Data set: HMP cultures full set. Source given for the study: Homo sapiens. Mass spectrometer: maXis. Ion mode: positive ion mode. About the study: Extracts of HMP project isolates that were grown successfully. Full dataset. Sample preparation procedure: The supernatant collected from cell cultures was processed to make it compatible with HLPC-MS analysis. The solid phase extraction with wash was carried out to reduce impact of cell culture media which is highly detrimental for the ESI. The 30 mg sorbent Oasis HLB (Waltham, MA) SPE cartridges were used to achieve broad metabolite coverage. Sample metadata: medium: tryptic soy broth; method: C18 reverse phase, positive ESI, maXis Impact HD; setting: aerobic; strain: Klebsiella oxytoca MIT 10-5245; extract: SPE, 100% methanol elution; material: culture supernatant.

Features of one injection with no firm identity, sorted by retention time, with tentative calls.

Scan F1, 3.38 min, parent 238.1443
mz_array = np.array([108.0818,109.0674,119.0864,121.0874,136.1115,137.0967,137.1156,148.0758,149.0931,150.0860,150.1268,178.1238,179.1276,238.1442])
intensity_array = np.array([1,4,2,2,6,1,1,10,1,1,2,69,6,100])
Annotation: Fragments: 178.1238 C11H16NO+, 148.0758 C9H10NO+, 136.1115 C9H14N+. Likely formula C13H19NO3 ([M+H]+, ion C13H20NO3+). Confidence 0.85.

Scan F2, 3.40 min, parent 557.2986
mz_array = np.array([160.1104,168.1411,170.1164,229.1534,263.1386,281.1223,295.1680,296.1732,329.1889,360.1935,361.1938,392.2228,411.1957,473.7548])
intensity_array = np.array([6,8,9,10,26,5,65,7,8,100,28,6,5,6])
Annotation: Likely formula C29H40N4O7 ([M+H]+, ion C29H41N4O7+). Confidence 0.76.

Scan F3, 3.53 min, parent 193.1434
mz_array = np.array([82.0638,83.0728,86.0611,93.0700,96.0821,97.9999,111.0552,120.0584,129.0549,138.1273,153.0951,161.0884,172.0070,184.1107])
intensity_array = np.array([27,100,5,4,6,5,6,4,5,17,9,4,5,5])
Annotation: Ion formula probably C10H17N4+. This scan alone may not settle the call. Confidence 0.71.
